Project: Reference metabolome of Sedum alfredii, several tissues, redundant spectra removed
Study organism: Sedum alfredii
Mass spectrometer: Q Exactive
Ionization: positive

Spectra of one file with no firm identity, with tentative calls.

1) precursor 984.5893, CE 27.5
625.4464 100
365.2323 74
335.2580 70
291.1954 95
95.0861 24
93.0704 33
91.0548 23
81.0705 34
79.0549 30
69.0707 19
Fragments with one fitting formula: 95.0861 C7H11+, 93.0704 C7H9+, 91.0548 C7H7+, 81.0705 C6H9+, 79.0549 C6H7+. Possible markers: 91.0548 (benzyl or tropylium). Formula: undetermined. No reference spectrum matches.

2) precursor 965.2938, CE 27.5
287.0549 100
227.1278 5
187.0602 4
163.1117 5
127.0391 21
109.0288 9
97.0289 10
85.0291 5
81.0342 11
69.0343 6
Ion formula probably C44H53O24+.

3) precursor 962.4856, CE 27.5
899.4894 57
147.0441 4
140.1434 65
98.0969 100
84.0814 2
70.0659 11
Fragments with one fitting formula: 140.1434 C9H18N+, 98.0969 C6H12N+. Formula: undetermined. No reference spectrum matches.

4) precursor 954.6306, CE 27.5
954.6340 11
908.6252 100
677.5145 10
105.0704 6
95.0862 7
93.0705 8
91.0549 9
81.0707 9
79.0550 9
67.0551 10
Fragments with one fitting formula: 105.0704 C8H9+, 95.0862 C7H11+, 93.0705 C7H9+, 91.0549 C7H7+, 81.0707 C6H9+, 79.0550 C6H7+. Formula: undetermined. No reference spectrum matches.

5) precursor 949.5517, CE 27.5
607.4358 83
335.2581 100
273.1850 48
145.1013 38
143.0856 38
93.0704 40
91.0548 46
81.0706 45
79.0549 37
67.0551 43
Fragments with one fitting formula: 145.1013 C11H13+, 143.0856 C11H11+, 93.0704 C7H9+, 91.0548 C7H7+, 81.0706 C6H9+, 79.0549 C6H7+. Possible markers: 91.0548 (benzyl or tropylium). Formula: undetermined. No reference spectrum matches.

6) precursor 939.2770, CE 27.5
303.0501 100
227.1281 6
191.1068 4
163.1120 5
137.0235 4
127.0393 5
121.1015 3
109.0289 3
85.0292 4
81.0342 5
Ion formula probably C42H51O24+. Class: Flavonoids.
Peak formulas, by exact mass: 81.0342 C5H5O+ | 127.0393 C6H7O3+ | 163.1120 C11H15O+ | 227.1281 C12H19O4+ | 303.0501 C15H11O7+

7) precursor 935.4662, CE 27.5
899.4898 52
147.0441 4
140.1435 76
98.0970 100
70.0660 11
Fragments with one fitting formula: 140.1435 C9H18N+, 98.0970 C6H12N+. Formula: undetermined. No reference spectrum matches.

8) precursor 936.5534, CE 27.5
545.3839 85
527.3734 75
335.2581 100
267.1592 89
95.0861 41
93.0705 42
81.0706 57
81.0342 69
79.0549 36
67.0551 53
Fragments with one fitting formula: 95.0861 C7H11+, 93.0705 C7H9+, 81.0706 C6H9+, 81.0342 C5H5O+, 79.0549 C6H7+. Formula: undetermined. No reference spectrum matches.

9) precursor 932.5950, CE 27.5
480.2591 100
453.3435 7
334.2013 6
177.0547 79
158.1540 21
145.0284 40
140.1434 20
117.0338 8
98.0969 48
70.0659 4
Fragments with one fitting formula: 158.1540 C9H20NO+, 140.1434 C9H18N+, 98.0969 C6H12N+. Formula: undetermined. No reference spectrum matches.

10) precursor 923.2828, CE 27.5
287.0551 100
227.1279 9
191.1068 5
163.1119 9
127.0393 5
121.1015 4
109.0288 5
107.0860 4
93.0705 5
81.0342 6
Ion formula probably C42H51O23+.
Peak formulas, by exact mass: 81.0342 C5H5O+ | 93.0705 C7H9+ | 107.0860 C8H11+ | 109.0288 C6H5O2+ | 121.1015 C9H13+ | 127.0393 C6H7O3+ | 163.1119 C11H15O+ | 191.1068 C12H15O2+ | 227.1279 C12H19O4+ | 287.0551 C15H11O6+

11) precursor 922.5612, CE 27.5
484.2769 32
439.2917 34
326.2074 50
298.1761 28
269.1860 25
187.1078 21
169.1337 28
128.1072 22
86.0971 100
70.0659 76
Ion formula probably C44H76N9O12+.
Peak formulas, by exact mass: 70.0659 C4H8N+ | 86.0971 C5H12N+ | 128.1072 C7H14NO+ | 169.1337 C9H17N2O+ | 187.1078 C8H15N2O3+ | 269.1860 C14H25N2O3+ | 298.1761 C12H22N6O3+• | 326.2074 C14H26N6O3+•

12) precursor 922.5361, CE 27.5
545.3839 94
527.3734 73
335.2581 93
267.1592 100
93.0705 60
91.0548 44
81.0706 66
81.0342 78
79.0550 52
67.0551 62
Fragments with one fitting formula: 93.0705 C7H9+, 91.0548 C7H7+, 81.0706 C6H9+, 81.0342 C5H5O+, 79.0550 C6H7+. Possible markers: 91.0548 (benzyl or tropylium). Formula: undetermined. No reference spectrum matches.

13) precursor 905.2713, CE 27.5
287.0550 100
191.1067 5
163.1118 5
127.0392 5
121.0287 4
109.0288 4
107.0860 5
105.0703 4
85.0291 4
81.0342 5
Ion formula probably C42H49O22+. Class: Flavonoids.
Peak formulas, by exact mass: 81.0342 C5H5O+ | 85.0291 C4H5O2+ | 105.0703 C8H9+ | 107.0860 C8H11+ | 127.0392 C6H7O3+ | 163.1118 C11H15O+ | 191.1067 C12H15O2+ | 287.0550 C15H11O6+

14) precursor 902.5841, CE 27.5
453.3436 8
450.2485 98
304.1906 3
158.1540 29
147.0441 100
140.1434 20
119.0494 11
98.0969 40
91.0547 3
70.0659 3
Fragments with one fitting formula: 158.1540 C9H20NO+, 140.1434 C9H18N+, 98.0969 C6H12N+. Formula: undetermined. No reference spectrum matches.

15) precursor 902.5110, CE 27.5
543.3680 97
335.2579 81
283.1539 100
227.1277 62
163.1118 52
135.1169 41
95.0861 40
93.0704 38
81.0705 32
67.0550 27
Ion C45H76NO17+, likely [M+NH4]+ of C45H72O17; structure open.
Peak formulas, by exact mass: 67.0550 C5H7+ | 81.0705 C6H9+ | 93.0704 C7H9+ | 95.0861 C7H11+ | 135.1169 C10H15+ | 163.1118 C11H15O+ | 227.1277 C12H19O4+ | 543.3680 C33H51O6+

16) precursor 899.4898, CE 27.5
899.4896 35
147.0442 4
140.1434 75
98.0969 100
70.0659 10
Fragments with one fitting formula: 140.1434 C9H18N+, 98.0969 C6H12N+. Formula: undetermined. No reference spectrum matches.

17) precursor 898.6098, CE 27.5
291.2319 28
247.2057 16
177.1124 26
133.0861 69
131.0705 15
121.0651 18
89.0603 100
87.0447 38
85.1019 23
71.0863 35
[M+NH4]+ of C45H84O16; a weak lead is CCCCCCCCCc1ccc(OCCOCCOCCOCCOCCOCCOCCOCCOCCOCCOCCOCCOCCOCCOCCO)cc1 or something close to it.
Ranked candidates for C45H84O16 [M+NH4]+: CCCCCCCCCc1ccc(OCCOCCOCCOCCOCCOCCOCCOCCOCCOCCOCCOCCOCCOCCOCCO)cc1: 39% | CCC(C)CCC(CC)c1ccc(OCCOCCOCCOCCOCCOCCOCCOCCOCCOCCOCCOCCOCCOCCOCCO)cc1: 4% | none of these: 57%
Peak formulas, by exact mass: 71.0863 C5H11+ | 85.1019 C6H13+ | 87.0447 C4H7O2+ | 89.0603 C4H9O2+ | 121.0651 C8H9O+ | 131.0705 C6H11O3+ | 133.0861 C6H13O3+ | 177.1124 C8H17O4+ | 247.2057 C17H27O+ | 291.2319 C19H31O2+

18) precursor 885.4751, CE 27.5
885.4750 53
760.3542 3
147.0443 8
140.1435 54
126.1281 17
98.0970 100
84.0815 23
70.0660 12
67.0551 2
Fragments with one fitting formula: 140.1435 C9H18N+, 126.1281 C8H16N+, 98.0970 C6H12N+, 84.0815 C5H10N+. Possible markers: 84.0815 (lysine or pipecolate immonium). Formula: undetermined. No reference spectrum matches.

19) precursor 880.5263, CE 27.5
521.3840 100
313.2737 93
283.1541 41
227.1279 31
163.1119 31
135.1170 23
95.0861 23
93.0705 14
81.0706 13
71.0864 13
Ion C43H78NO17+, likely [M+NH4]+ of C43H74O17; structure open.
Peak formulas, by exact mass: 71.0864 C5H11+ | 81.0706 C6H9+ | 93.0705 C7H9+ | 95.0861 C7H11+ | 135.1170 C10H15+ | 163.1119 C11H15O+ | 227.1279 C12H19O4+ | 283.1541 C15H23O5+ | 521.3840 C31H53O6+

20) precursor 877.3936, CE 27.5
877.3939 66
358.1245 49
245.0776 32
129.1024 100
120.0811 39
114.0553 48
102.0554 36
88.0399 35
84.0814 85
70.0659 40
Fragments with one fitting formula: 129.1024 C6H13N2O+, 120.0811 C8H10N+, 114.0553 C5H8NO2+, 102.0554 C4H8NO2+, 88.0399 C3H6NO2+, 84.0814 C5H10N+. Possible markers: 120.0811 (phenylalanine immonium), 84.0814 (lysine or pipecolate immonium). Formula: undetermined. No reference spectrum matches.

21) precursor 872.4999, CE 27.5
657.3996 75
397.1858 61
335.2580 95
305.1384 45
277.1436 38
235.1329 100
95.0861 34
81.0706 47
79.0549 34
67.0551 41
Ion C44H74NO16+, likely [M+NH4]+ of C44H70O16; structure open.
Peak formulas, by exact mass: 67.0551 C5H7+ | 79.0549 C6H7+ | 81.0706 C6H9+ | 95.0861 C7H11+ | 235.1329 C14H19O3+ | 277.1436 C16H21O4+ | 305.1384 C17H21O5+ | 397.1858 C20H29O8+

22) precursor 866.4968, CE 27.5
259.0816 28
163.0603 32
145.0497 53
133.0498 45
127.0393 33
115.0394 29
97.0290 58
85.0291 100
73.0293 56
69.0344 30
Fragments with one fitting formula: 133.0498 C5H9O4+, 127.0393 C6H7O3+, 115.0394 C5H7O3+, 97.0290 C5H5O2+, 85.0291 C4H5O2+. Formula: undetermined. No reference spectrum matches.

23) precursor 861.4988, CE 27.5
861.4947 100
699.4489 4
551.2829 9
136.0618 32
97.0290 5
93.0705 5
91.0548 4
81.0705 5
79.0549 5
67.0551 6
Losses from the precursor: C6H10O5 to 699.4489. Fragments with one fitting formula: 136.0618 C5H6N5+, 97.0290 C5H5O2+, 93.0705 C7H9+, 91.0548 C7H7+, 81.0705 C6H9+, 79.0549 C6H7+. Possible markers: 136.0618 (protonated adenine). Formula: undetermined. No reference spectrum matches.

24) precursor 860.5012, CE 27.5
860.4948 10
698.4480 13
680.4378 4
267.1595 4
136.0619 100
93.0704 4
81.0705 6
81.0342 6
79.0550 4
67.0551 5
Fragments with one fitting formula: 136.0619 C5H6N5+, 81.0705 C6H9+, 81.0342 C5H5O+. Possible markers: 136.0619 (protonated adenine). Formula: undetermined. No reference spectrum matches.

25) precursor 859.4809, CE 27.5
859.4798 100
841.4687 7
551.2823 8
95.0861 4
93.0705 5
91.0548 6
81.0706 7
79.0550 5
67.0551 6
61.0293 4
Ion formula probably C45H72NaO14+.
Peak formulas, by exact mass: 61.0293 C2H5O2+ | 67.0551 C5H7+ | 79.0550 C6H7+ | 81.0706 C6H9+ | 91.0548 C7H7+ | 93.0705 C7H9+ | 95.0861 C7H11+ | 859.4798 C45H72NaO14+ (precursor)

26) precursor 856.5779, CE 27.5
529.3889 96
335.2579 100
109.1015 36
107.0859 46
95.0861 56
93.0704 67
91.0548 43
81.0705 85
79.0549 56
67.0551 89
Fragments with one fitting formula: 109.1015 C8H13+, 107.0859 C8H11+, 95.0861 C7H11+, 93.0704 C7H9+, 91.0548 C7H7+, 81.0705 C6H9+, 79.0549 C6H7+. Possible markers: 91.0548 (benzyl or tropylium). Formula: undetermined. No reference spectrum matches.

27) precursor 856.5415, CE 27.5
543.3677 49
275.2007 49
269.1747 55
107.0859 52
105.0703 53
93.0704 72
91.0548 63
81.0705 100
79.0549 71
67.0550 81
Fragments with one fitting formula: 107.0859 C8H11+, 105.0703 C8H9+, 93.0704 C7H9+, 91.0548 C7H7+, 81.0705 C6H9+, 79.0549 C6H7+. Possible markers: 91.0548 (benzyl or tropylium). Formula: undetermined. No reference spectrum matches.

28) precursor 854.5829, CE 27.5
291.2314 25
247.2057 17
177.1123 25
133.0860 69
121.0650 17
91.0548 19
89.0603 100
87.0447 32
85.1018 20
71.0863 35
[M+NH4]+ of C43H80O15; a weak lead is CCCCCCCCCc1ccc(OCCOCCOCCOCCOCCOCCOCCOCCOCCOCCOCCOCCOCCOCCO)cc1 or something close to it.
Ranked candidates for C43H80O15 [M+NH4]+: CCCCCCCCCc1ccc(OCCOCCOCCOCCOCCOCCOCCOCCOCCOCCOCCOCCOCCOCCO)cc1: 33% | CCC(C)CCC(CC)c1ccc(OCCOCCOCCOCCOCCOCCOCCOCCOCCOCCOCCOCCOCCOCCO)cc1: 6% | CCCCCCC(C)(C)c1ccc(OCCOCCOCCOCCOCCOCCOCCOCCOCCOCCOCCOCCOCCOCCO)cc1: 4% | none of these: 57%
Peak formulas, by exact mass: 71.0863 C5H11+ | 85.1018 C6H13+ | 87.0447 C4H7O2+ | 89.0603 C4H9O2+ | 91.0548 C7H7+ | 121.0650 C8H9O+ | 133.0860 C6H13O3+ | 177.1123 C8H17O4+ | 247.2057 C17H27O+

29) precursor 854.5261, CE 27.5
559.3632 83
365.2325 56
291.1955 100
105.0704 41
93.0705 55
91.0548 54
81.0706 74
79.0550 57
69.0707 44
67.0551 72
Fragments with one fitting formula: 105.0704 C8H9+, 93.0705 C7H9+, 91.0548 C7H7+, 81.0706 C6H9+, 79.0550 C6H7+. Possible markers: 91.0548 (benzyl or tropylium). Formula: undetermined. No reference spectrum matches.

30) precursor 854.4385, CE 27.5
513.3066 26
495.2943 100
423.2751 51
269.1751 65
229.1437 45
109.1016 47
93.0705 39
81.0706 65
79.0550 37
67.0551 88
Fragments with one fitting formula: 109.1016 C8H13+, 93.0705 C7H9+, 81.0706 C6H9+, 79.0550 C6H7+. Formula: undetermined. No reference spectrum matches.

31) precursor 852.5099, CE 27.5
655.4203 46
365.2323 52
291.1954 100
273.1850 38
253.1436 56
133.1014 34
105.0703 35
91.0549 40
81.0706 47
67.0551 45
Ion C45H74NO14+, likely [M+NH4]+ of C45H70O14; structure open.
Peak formulas, by exact mass: 67.0551 C5H7+ | 81.0706 C6H9+ | 91.0549 C7H7+ | 105.0703 C8H9+ | 133.1014 C10H13+ | 253.1436 C14H21O4+ | 273.1850 C18H25O2+ | 365.2323 C21H33O5+

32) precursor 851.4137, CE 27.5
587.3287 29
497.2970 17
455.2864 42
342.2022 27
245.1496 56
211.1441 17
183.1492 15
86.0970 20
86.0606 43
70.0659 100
Fragments with one fitting formula: 86.0970 C5H12N+, 86.0606 C4H8NO+. Possible markers: 86.0970 (leucine or isoleucine immonium). Formula: undetermined. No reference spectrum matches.

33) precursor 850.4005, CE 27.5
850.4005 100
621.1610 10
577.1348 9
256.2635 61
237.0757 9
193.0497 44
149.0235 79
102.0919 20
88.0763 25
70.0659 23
Fragments with one fitting formula: 102.0919 C5H12NO+, 88.0763 C4H10NO+. Formula: undetermined. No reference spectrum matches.

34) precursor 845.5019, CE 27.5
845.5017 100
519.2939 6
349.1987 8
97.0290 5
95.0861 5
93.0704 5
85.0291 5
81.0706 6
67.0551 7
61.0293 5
Fragments with one fitting formula: 97.0290 C5H5O2+, 95.0861 C7H11+, 93.0704 C7H9+, 85.0291 C4H5O2+, 81.0706 C6H9+. Formula: undetermined. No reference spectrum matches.
